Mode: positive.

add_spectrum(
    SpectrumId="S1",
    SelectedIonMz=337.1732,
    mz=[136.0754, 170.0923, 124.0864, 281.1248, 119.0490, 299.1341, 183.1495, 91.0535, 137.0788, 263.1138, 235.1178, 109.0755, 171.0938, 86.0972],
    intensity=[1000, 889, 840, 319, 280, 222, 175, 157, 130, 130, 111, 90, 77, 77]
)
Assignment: Small ions: 124.0864 C6H10N3+, 109.0755 C6H9N2+, 91.0535 C7H7+, 86.0972 C5H12N+. Possible markers: 91.0535 (benzyl or tropylium). RT 120 s.

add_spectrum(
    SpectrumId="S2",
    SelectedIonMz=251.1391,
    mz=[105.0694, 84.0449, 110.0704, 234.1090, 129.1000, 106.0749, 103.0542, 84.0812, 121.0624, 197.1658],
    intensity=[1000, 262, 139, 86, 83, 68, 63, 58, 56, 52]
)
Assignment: Formula candidates: C13H19N2O3+ (score 0.92, explains 54%). The first would be C13H18N2O3 as [M+H]+. Under C13H19N2O3+: assigned ions: 105.0694 C8H9+, 103.0542 C8H7+, 84.0812 C5H10N+, 84.0449 C4H6NO+. RT 125 s.

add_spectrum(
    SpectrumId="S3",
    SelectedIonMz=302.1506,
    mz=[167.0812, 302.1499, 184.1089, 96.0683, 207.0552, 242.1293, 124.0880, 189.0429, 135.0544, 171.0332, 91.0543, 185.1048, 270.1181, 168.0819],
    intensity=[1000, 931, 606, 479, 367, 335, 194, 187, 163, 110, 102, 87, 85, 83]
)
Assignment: C16H20N3O3+; most likely C16H19N3O3 as [M+H]+. No structure assigned. Class: Carboxylic acids and derivatives. RT 127 s.
Structure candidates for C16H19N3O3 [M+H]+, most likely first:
- COC(=O)C(Cc1cncn1C)NC(=O)Cc1ccccc1 (in silico) (24%)
- none of these (76%)
Assigned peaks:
- 302.1499 precursor
- 242.1293 C14H16N3O+ (loss of C2H4O2)
- 207.0552 C13H7N2O+ (loss of C3H13NO2)
- 189.0429 C10H7NO3+•
- 167.0812 C8H11N2O2+
- 135.0544 C7H7N2O+
- 91.0543 C7H7+

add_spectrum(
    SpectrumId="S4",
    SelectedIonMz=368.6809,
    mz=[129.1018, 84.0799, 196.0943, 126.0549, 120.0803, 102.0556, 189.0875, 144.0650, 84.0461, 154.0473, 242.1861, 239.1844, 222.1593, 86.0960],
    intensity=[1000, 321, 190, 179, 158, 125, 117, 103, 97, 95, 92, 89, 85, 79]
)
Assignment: Small ions: 144.0650 C6H10NO3+, 120.0803 C8H10N+, 102.0556 C4H8NO2+, 86.0960 C5H12N+, 84.0799 C5H10N+. Possible markers: 120.0803 (phenylalanine immonium), 84.0799 (lysine or pipecolate immonium). RT 158 s.

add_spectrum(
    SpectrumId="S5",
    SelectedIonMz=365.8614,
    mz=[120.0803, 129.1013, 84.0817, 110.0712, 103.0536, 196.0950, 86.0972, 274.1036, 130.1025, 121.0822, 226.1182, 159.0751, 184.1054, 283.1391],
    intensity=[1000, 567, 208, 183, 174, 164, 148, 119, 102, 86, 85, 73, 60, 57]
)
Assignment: Small ions: 120.0803 C8H10N+, 103.0536 C8H7+, 86.0972 C5H12N+. Possible markers: 120.0803 (phenylalanine immonium). RT 163 s.

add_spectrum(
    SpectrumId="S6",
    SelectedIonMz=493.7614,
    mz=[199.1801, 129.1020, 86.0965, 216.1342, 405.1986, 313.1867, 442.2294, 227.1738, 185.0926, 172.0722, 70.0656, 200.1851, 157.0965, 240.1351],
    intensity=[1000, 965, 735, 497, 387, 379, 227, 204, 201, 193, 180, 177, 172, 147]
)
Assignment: Small ions: 86.0965 C5H12N+, 70.0656 C4H8N+. Possible markers: 86.0965 (leucine or isoleucine immonium), 70.0656 (proline immonium). RT 171 s.

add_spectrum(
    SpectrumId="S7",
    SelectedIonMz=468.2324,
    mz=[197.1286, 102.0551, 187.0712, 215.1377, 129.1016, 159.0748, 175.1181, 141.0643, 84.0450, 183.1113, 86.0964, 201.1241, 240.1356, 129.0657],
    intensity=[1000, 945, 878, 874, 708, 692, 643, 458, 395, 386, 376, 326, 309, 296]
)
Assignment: Small ions: 129.0657 C5H9N2O2+, 102.0551 C4H8NO2+, 86.0964 C5H12N+, 84.0450 C4H6NO+. Possible markers: 86.0964 (leucine or isoleucine immonium), 84.0450 (glutamate or glutamine fragment). RT 174 s.

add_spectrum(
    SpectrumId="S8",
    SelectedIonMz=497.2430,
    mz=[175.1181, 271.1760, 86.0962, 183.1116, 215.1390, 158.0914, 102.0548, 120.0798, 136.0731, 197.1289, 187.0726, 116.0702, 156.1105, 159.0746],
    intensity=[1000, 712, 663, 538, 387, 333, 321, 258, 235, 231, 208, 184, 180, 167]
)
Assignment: Small ions: 158.0914 C6H12N3O2+, 120.0798 C8H10N+, 116.0702 C5H10NO2+, 102.0548 C4H8NO2+, 86.0962 C5H12N+. Possible markers: 120.0798 (phenylalanine immonium), 86.0962 (leucine or isoleucine immonium). RT 175 s.

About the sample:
Source given for the study: food metagenome
Mass spectrometer: maXis
Run details: strain: Empire brand, raised without antibiotics; material: ground meat; method: C18 RP-UHPLC, positive ESI, maXis Impact; extract: ethanol-water (19:1)
Title: Sytem wide MS class 2018 Food group 1 meat
